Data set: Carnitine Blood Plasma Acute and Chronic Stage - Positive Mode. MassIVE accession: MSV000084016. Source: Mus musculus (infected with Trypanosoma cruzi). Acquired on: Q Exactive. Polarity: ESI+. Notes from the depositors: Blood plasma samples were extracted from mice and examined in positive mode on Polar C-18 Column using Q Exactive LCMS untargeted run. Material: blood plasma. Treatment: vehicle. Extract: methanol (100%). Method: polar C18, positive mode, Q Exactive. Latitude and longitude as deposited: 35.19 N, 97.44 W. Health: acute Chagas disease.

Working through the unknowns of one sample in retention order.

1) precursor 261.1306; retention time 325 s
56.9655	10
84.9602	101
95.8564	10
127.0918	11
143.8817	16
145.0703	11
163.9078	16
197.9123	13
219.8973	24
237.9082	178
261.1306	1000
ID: Composition C10H22NaO6+; not identified further. This ion alone may not settle the call.

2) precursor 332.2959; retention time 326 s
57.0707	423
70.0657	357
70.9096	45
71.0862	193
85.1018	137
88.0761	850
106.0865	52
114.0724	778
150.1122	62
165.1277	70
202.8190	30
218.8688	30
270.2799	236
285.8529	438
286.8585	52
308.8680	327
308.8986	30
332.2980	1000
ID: Fragments with one fitting formula: 106.0865 C4H12NO2+, 88.0761 C4H10NO+, 85.1018 C6H13+, 71.0862 C5H11+, 70.0657 C4H8N+, 57.0707 C4H9+. Often a marker: 70.0657 (proline immonium); isomers are possible.

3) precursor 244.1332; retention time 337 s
55.0549	49 "C4H7+"
57.0706	374 "C4H9+"
58.0658	24
62.0608	203 "C2H8NO+"
67.0550	40 "C5H7+"
69.0705	932 "C5H9+"
71.0859	153 "C5H11+"
72.0449	64 "C3H6NO+"
72.0818	24
75.9603	25
81.0703	106 "C6H9+"
83.0860	111 "C6H11+"
83.8919	28
85.1018	32
90.0510	23
95.0859	53 "C7H11+"
97.1014	38
107.0853	27
111.8509	26
130.0651	254 "C9H8N+"
142.0653	150 "C10H8N+"
160.0758	357 "C10H10NO+"
163.1480	35
176.0705	107 "C10H10NO2+"
180.1750	91
181.1592	27
182.2232	28
188.0707	1000 "C11H10NO2+"
226.1800	504
226.2145	190
226.2523	98
244.1334	138 "C15H18NO2+ (precursor)"
ID: Likely formula C15H17NO2 ([M+H]+, ion C15H18NO2+).
Candidates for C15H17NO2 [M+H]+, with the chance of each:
- CC(C)=CCOC(=O)Cc1c[nH]c2ccccc12 (in silico): 0.16
- Monaprenylindole A, CC(C)=CCc1ccc2c(CC(=O)O)c[nH]c2c1: 0.03
- something else: 0.81

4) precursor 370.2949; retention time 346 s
60.0815	149 "C3H10N+"
63.9328	27
85.0289	1000 "C4H5O2+"
121.1020	34
124.0871	51
144.1015	38
319.8568	30
370.2958	718 "C21H40NO4+ (precursor)"
ID: Likely formula C21H40NO4 ([M]+, ion C21H40NO4+).

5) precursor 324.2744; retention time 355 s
57.0707	230 "C4H9+"
59.0499	39
67.0452	39
71.0862	213 "C5H11+"
81.0705	43 "C6H9+"
89.0602	727 "C4H9O2+"
89.8966	40
117.8757	42
117.8854	40
133.0859	305 "C6H13O3+"
195.1227	1000 "C8H19O5+"
205.2050	44
220.7559	39
295.1689	45
307.2480	264 "C16H35O5+"
ID: [M+NH4]+ of C16H34O5; best candidate, uncertain: CCCCCCCCOCCOCCOCCOCCO.
Candidates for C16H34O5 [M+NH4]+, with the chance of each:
- CCCCCCCCOCCOCCOCCOCCO: 0.62
- something else: 0.38

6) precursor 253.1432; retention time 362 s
55.0550	29
57.0343	13
57.0707	54 "C4H9+"
59.0499	24
67.0549	57 "C5H7+"
69.0706	72 "C5H9+"
81.0704	67 "C6H9+"
83.0861	29
87.0443	22
93.0702	22
95.0494	15
95.0860	57 "C7H11+"
105.0702	13
107.0861	18
109.1019	22
111.0805	13
113.0598	54 "C6H9O2+"
115.9644	15
121.1013	16
123.1170	22
127.0754	78 "C7H11O2+"
133.1008	15
135.1169	19
137.0599	16
137.1331	17
141.0910	288 "C8H13O2+"
153.0488	17
193.1225	1000 "C12H17O2+"
197.1358	15
197.1528	101
253.1436	72 "C14H21O4+ (precursor)"
ID: Likely formula C14H20O4 ([M+H]+, ion C14H21O4+).
Candidates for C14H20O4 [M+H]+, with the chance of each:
- dimethyl adamantane-1,3-dicarboxylate, COC(=O)C12CC3CC(C1)CC(C(=O)OC)(C3)C2: 0.45
- something else: 0.55

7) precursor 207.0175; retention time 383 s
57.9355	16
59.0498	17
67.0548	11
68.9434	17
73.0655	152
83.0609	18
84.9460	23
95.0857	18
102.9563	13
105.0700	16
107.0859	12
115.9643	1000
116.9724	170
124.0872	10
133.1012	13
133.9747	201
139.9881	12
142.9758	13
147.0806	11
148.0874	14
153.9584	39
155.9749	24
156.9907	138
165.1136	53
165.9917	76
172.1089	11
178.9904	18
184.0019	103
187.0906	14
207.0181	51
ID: Reads as inorganic or metal-containing ion.

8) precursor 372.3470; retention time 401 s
56.0437	18
57.0706	155 "C4H9+"
64.0347	18
67.0546	18
71.0861	82 "C5H11+"
73.0289	24
81.0705	36
83.0859	25
85.1017	27
95.0857	27
245.2484	19
272.1279	19
283.2628	1000 "C18H35O2+"
317.9647	21
372.3466	651 "C22H46NO3+ (precursor)"
ID: Likely 2-hexadecanoyloxyethyl-(2-hydroxyethyl)-dimethylazanium, CCCCCCCCCCCCCCCC(=O)OCC[N+](C)(C)CCO or a close isomer (C22H46NO3, [M]+).
Candidates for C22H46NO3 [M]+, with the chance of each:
- 2-hexadecanoyloxyethyl-(2-hydroxyethyl)-dimethylazanium, CCCCCCCCCCCCCCCC(=O)OCC[N+](C)(C)CCO: 0.71
- something else: 0.29

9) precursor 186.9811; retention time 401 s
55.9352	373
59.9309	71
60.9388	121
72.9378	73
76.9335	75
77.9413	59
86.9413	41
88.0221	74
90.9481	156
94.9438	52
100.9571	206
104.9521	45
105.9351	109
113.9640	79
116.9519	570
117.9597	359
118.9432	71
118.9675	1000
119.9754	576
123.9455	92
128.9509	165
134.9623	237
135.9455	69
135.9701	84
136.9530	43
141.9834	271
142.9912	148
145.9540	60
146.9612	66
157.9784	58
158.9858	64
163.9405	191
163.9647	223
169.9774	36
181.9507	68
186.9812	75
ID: Reads as inorganic or metal-containing ion.

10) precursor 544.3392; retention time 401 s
55.0550	22
56.0501	12
58.0657	11
60.0815	88 "C3H10N+"
67.0549	19
69.0705	31
71.0736	51
79.0548	11
81.0705	24
83.0860	20
86.0969	313 "C5H12N+"
93.0705	11
95.0860	20
97.1016	14
98.9846	13
104.1073	1000 "C5H14NO+"
109.1013	10
124.9999	92
146.9817	92 "C2H5NaO4P+"
184.0734	288
339.2892	34
485.2637	285 "C23H43NaO7P+"
526.3300	19
544.3382	268 "C26H52NNaO7P+ (precursor)"
ID: Likely formula C26H52NO7P ([M+Na]+, ion C26H52NNaO7P+). Class: Glycerophospholipids.

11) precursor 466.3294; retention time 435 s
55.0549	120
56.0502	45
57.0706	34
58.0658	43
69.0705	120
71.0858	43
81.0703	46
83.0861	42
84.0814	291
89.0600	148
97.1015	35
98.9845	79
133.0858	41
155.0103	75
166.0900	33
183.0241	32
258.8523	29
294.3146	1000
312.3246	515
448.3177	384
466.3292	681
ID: Composition C23H49NO6P+; not identified further.

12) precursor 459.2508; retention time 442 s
55.0549	61 "C4H7+"
57.0705	73 "C4H9+"
67.0548	299 "C5H7+"
69.0705	65 "C5H9+"
79.0545	217 "C6H7+"
81.0703	255 "C6H9+"
91.0546	271 "C7H7+"
93.0702	281 "C7H9+"
95.0859	146 "C7H11+"
98.9846	831 "H4O4P+"
105.0700	325 "C8H9+"
107.0858	130 "C8H11+"
117.0700	77 "C9H9+"
119.0855	355 "C9H11+"
121.1012	144 "C9H13+"
129.0700	76 "C10H9+"
131.0854	93 "C10H11+"
133.0854	70 "C6H13O3+"
133.1011	146 "C10H13+"
135.1172	69 "C10H15+"
143.0854	108 "C11H11+"
145.1010	94 "C11H13+"
147.1167	117 "C11H15+"
161.1319	66
171.1164	100 "C13H15+"
173.0205	89 "C3H10O6P+"
175.1478	133 "C13H19+"
185.1324	115 "C14H17+"
187.1475	57
189.1638	316 "C14H21+"
203.1791	244 "C15H23+"
245.2274	61 "C18H29+"
269.2261	359 "C20H29+"
287.2368	1000 "C20H31O+"
361.2740	345 "C23H37O3+"
459.2484	229 "C23H40O7P+ (precursor)"
ID: A weak lead: LPA 20:4, C23H39O7P, [M+H]+.

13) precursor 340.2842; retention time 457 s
55.0549	118 "C4H7+"
56.9621	17
56.9653	18
60.0451	220 "C2H6NO+"
67.0549	95 "C5H7+"
69.0706	127 "C5H9+"
71.0499	15 "C4H7O+"
81.0704	103 "C6H9+"
83.0861	138 "C6H11+"
89.0602	27
93.0704	21 "C7H9+"
95.0859	115 "C7H11+"
97.1017	86 "C7H13+"
105.0699	28 "C8H9+"
109.1015	45 "C8H13+"
119.0855	21 "C9H11+"
121.1016	23 "C9H13+"
123.1170	22 "C9H15+"
128.1430	34 "C8H18N+"
133.1015	22 "C10H13+"
142.1589	105 "C9H20N+"
147.1158	23
154.1228	37 "C9H16NO+"
212.8794	18
221.1866	17
223.0257	21
241.8320	17
263.2378	22 "C18H31O+"
280.2622	248
298.2737	364 "C18H36NO2+"
322.2747	30 "C20H36NO2+"
340.2843	1000 "C20H38NO3+ (precursor)"
ID: Likely formula C20H37NO3 ([M+H]+, ion C20H38NO3+). Class: Fatty Acyls.

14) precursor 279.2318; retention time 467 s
55.0553	58 "C4H7+"
57.0705	89 "C4H9+"
65.0392	28
67.0549	1000 "C5H7+"
69.0705	81 "C5H9+"
75.0489	18
79.0550	148 "C6H7+"
81.0704	935 "C6H9+"
83.0862	31
91.0545	16
93.0703	123 "C7H9+"
95.0859	750 "C7H11+"
97.0649	17
107.0857	78 "C8H11+"
109.1015	535 "C8H13+"
117.0706	20
119.0864	20
121.0282	21
121.1014	43 "C9H13+"
123.1170	262 "C9H15+"
135.1163	30
137.1328	128 "C10H17+"
145.1007	34
147.1160	20
149.0234	604
173.1325	22
178.0903	16
195.1380	31
219.0570	87
243.2109	28
261.2217	34
279.2320	514 "C18H31O2+ (precursor)"
ID: A weak lead: FA 18:2;O, C18H32O3, [M+H-H2O]+.

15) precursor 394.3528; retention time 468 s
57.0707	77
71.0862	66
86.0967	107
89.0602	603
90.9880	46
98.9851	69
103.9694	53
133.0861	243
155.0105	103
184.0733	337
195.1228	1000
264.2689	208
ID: Fragments with one fitting formula: 89.0602 C4H9O2+, 86.0967 C5H12N+, 71.0862 C5H11+, 57.0707 C4H9+. Often a marker: 89.0602 (polyethylene glycol unit); isomers are possible.
